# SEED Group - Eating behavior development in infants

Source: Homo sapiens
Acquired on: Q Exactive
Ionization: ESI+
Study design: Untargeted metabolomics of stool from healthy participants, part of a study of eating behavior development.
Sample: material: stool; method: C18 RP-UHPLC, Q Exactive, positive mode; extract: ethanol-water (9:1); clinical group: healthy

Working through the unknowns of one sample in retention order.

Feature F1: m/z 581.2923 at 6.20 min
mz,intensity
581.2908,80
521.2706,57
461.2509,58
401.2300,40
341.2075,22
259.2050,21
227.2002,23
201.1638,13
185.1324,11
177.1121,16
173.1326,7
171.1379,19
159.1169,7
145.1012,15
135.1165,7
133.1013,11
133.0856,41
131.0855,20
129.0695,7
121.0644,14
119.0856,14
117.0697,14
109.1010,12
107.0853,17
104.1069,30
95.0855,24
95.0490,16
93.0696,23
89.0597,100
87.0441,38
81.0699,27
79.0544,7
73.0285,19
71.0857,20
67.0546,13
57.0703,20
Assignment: Losses from the precursor: C2H4O2 to 521.2706, C6H12O6 to 401.2300. Low-mass fragments fit 173.1326 C13H17+, 159.1169 C12H15+, 145.1012 C11H13+, 135.1165 C10H15+, 131.0855 C10H11+, 129.0695 C10H9+, 119.0856 C9H11+, 117.0697 C9H9+, 109.1010 C8H13+, 107.0853 C8H11+, 104.1069 C5H14NO+, 95.0855 C7H11+, 93.0696 C7H9+, 89.0597 C4H9O2+, 87.0441 C4H7O2+, 81.0699 C6H9+, 79.0544 C6H7+, 73.0285 C3H5O2+, 71.0857 C5H11+, 67.0546 C5H7+, 57.0703 C4H9+. Often a marker: 104.1069 (choline), 89.0597 (polyethylene glycol unit); isomers are possible. No confident formula. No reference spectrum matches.

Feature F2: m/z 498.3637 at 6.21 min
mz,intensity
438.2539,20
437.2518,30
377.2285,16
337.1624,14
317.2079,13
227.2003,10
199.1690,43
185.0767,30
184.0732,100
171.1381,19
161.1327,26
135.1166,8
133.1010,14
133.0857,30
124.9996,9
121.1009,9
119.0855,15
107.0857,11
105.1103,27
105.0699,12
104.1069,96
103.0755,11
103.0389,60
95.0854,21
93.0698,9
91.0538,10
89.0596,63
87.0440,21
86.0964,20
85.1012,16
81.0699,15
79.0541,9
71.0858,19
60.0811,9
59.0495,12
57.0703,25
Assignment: Low-mass fragments fit 161.1327 C12H17+, 135.1166 C10H15+, 121.1009 C9H13+, 119.0855 C9H11+, 107.0857 C8H11+, 105.0699 C8H9+, 104.1069 C5H14NO+, 103.0389 C4H7O3+, 95.0854 C7H11+, 93.0698 C7H9+, 91.0538 C7H7+, 89.0596 C4H9O2+, 87.0440 C4H7O2+, 86.0964 C5H12N+, 85.1012 C6H13+, 81.0699 C6H9+, 79.0541 C6H7+, 71.0858 C5H11+, 60.0811 C3H10N+, 59.0495 C3H7O+, 57.0703 C4H9+. Often a marker: 104.1069 (choline), 89.0596 (polyethylene glycol unit); isomers are possible. No confident formula. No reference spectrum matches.

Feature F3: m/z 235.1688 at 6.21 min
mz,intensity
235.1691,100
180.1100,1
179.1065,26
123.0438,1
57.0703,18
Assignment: Likely 3,5-Ditert-butyl-4-hydroxybenzaldehyde, CC(C)(C)c1cc(C=O)cc(C(C)(C)C)c1O (C15H22O2, [M+H]+).
Peak formulas, by exact mass: 235.1691 precursor; 179.1065 C11H15O2+ (*c1cc(C=O)cc(C(C)(C)C)c1O); 123.0438 C7H7O2+; 57.0703 C4H9+ (*C(C)(C)C)
Possible structures for C15H22O2 [M+H]+ (probability): 3,5-Ditert-butyl-4-hydroxybenzaldehyde, CC(C)(C)c1cc(C=O)cc(C(C)(C)C)c1O, p=88%; 3,5-Di-tert-butylsalicylaldehyde, CC(C)(C)c1cc(C=O)c(O)c(C(C)(C)C)c1, p=6%; not listed, p=6%
